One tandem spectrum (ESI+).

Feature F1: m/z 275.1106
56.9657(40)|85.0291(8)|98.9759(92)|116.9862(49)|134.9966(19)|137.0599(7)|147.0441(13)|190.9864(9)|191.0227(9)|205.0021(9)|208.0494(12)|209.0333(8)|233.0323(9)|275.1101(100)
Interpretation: By mass alone: 85.0291 C4H5O2+. Formula: undetermined. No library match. CE 27.5.

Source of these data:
Species named by the depositors: Biancaea decapetala
Acquired on: Q Exactive
Title: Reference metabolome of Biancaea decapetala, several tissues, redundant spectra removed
